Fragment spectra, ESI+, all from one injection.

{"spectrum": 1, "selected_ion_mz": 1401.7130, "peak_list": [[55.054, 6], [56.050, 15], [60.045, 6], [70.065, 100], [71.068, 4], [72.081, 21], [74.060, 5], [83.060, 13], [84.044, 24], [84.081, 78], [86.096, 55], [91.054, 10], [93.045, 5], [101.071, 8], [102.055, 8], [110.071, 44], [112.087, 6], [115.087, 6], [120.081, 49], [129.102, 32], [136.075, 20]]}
By mass alone: 136.075 C8H10NO+, 129.102 C6H13N2O+, 120.081 C8H10N+, 115.087 C5H11N2O+, 112.087 C5H10N3+, 110.071 C5H8N3+, 102.055 C4H8NO2+, 101.071 C4H9N2O+, 93.045 C5H5N2+, 91.054 C7H7+, 86.096 C5H12N+, 84.081 C5H10N+, 84.044 C4H6NO+, 83.060 C4H7N2+, 72.081 C4H10N+, 70.065 C4H8N+, 60.045 C2H6NO+, 56.050 C3H6N+, 55.054 C4H7+. Commonly read as 136.075 (tyrosine immonium), 120.081 (phenylalanine immonium), 110.071 (histidine immonium), though other structures fit. No formula scored well. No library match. RT 356 s.

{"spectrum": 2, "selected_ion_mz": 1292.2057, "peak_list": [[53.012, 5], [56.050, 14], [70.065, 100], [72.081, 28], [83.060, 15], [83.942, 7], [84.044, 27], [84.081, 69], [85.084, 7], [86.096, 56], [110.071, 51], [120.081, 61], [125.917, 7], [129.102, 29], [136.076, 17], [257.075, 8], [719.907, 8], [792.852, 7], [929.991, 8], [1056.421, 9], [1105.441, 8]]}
By mass alone: 136.076 C8H10NO+, 129.102 C6H13N2O+, 120.081 C8H10N+, 110.071 C5H8N3+, 86.096 C5H12N+, 84.081 C5H10N+, 84.044 C4H6NO+, 83.060 C4H7N2+, 72.081 C4H10N+, 70.065 C4H8N+, 56.050 C3H6N+. Commonly read as 136.076 (tyrosine immonium), 120.081 (phenylalanine immonium), 110.071 (histidine immonium), though other structures fit. No formula scored well. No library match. RT 356 s.

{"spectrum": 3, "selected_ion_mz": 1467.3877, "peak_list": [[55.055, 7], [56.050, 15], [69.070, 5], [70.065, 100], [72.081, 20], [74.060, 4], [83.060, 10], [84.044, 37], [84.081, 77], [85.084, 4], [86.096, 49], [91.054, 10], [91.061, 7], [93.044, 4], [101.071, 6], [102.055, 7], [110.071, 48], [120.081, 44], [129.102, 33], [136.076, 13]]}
By mass alone: 136.076 C8H10NO+, 129.102 C6H13N2O+, 120.081 C8H10N+, 110.071 C5H8N3+, 102.055 C4H8NO2+, 101.071 C4H9N2O+, 91.054 C7H7+, 86.096 C5H12N+, 84.081 C5H10N+, 84.044 C4H6NO+, 83.060 C4H7N2+, 72.081 C4H10N+, 70.065 C4H8N+, 56.050 C3H6N+, 55.055 C4H7+. Commonly read as 120.081 (phenylalanine immonium), 110.071 (histidine immonium), 86.096 (leucine or isoleucine immonium), though other structures fit. No formula scored well. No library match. RT 359 s.

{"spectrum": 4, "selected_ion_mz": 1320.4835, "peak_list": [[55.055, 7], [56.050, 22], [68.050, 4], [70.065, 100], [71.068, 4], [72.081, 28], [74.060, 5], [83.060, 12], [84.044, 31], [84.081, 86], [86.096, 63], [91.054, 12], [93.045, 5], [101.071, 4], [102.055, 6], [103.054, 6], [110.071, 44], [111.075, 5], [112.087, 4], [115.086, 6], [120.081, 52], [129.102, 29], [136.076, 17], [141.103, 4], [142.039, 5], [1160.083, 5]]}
By mass alone: 136.076 C8H10NO+, 129.102 C6H13N2O+, 120.081 C8H10N+, 115.086 C5H11N2O+, 110.071 C5H8N3+, 103.054 C8H7+, 102.055 C4H8NO2+, 93.045 C5H5N2+, 91.054 C7H7+, 86.096 C5H12N+, 84.081 C5H10N+, 84.044 C4H6NO+, 83.060 C4H7N2+, 74.060 C3H8NO+, 72.081 C4H10N+, 70.065 C4H8N+, 56.050 C3H6N+, 55.055 C4H7+. Commonly read as 136.076 (tyrosine immonium), 120.081 (phenylalanine immonium), 110.071 (histidine immonium), though other structures fit. No formula scored well. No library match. RT 360 s.

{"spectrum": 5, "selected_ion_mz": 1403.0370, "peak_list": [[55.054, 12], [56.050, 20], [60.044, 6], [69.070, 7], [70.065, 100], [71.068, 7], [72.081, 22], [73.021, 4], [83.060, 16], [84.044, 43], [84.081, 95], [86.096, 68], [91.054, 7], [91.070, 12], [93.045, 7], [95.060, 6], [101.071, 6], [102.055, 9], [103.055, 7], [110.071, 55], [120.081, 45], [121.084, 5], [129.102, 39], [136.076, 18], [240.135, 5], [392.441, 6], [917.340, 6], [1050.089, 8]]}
By mass alone: 136.076 C8H10NO+, 129.102 C6H13N2O+, 120.081 C8H10N+, 110.071 C5H8N3+, 103.055 C8H7+, 102.055 C4H8NO2+, 101.071 C4H9N2O+, 95.060 C5H7N2+, 93.045 C5H5N2+, 91.054 C7H7+, 86.096 C5H12N+, 84.081 C5H10N+, 84.044 C4H6NO+, 83.060 C4H7N2+, 72.081 C4H10N+, 70.065 C4H8N+, 69.070 C5H9+, 60.044 C2H6NO+, 56.050 C3H6N+, 55.054 C4H7+. Commonly read as 136.076 (tyrosine immonium), 120.081 (phenylalanine immonium), 110.071 (histidine immonium), though other structures fit. No formula scored well. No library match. RT 360 s.

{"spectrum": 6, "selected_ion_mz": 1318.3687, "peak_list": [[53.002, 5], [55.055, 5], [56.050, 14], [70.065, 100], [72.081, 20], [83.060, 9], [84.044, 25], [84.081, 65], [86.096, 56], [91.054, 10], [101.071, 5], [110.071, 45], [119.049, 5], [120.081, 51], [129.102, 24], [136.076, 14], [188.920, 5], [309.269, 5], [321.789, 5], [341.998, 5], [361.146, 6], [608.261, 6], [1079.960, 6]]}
By mass alone: 136.076 C8H10NO+, 129.102 C6H13N2O+, 120.081 C8H10N+, 110.071 C5H8N3+, 101.071 C4H9N2O+, 91.054 C7H7+, 86.096 C5H12N+, 84.081 C5H10N+, 84.044 C4H6NO+, 83.060 C4H7N2+, 72.081 C4H10N+, 70.065 C4H8N+, 56.050 C3H6N+. Commonly read as 120.081 (phenylalanine immonium), 110.071 (histidine immonium), 86.096 (leucine or isoleucine immonium), though other structures fit. No formula scored well. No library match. RT 360 s.

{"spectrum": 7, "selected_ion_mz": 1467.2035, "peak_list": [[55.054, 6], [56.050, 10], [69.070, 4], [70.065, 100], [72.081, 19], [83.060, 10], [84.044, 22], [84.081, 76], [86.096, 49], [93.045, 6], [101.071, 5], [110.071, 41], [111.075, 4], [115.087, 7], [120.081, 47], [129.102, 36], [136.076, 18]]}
By mass alone: 136.076 C8H10NO+, 129.102 C6H13N2O+, 120.081 C8H10N+, 115.087 C5H11N2O+, 110.071 C5H8N3+, 101.071 C4H9N2O+, 93.045 C5H5N2+, 86.096 C5H12N+, 84.081 C5H10N+, 84.044 C4H6NO+, 83.060 C4H7N2+, 72.081 C4H10N+, 70.065 C4H8N+, 56.050 C3H6N+, 55.054 C4H7+. Commonly read as 136.076 (tyrosine immonium), 120.081 (phenylalanine immonium), 110.071 (histidine immonium), though other structures fit. No formula scored well. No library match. RT 362 s.

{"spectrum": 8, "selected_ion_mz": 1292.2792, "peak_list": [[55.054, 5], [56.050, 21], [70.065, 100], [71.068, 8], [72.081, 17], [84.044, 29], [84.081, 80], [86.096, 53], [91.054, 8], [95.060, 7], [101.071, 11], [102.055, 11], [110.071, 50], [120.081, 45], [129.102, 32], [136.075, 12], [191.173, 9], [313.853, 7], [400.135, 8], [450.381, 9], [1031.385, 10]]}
By mass alone: 129.102 C6H13N2O+, 120.081 C8H10N+, 110.071 C5H8N3+, 102.055 C4H8NO2+, 101.071 C4H9N2O+, 95.060 C5H7N2+, 91.054 C7H7+, 86.096 C5H12N+, 84.081 C5H10N+, 84.044 C4H6NO+, 72.081 C4H10N+, 70.065 C4H8N+, 56.050 C3H6N+, 55.054 C4H7+. Commonly read as 120.081 (phenylalanine immonium), 110.071 (histidine immonium), 86.096 (leucine or isoleucine immonium), though other structures fit. No formula scored well. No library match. RT 364 s.

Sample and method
Organism or sample type: Mus musculus
Instrument: Q Exactive
Material: blood serum
Extract: 70% methanol
Genotype: Baat knockout
Study: BAAT knockout mouse metabolome
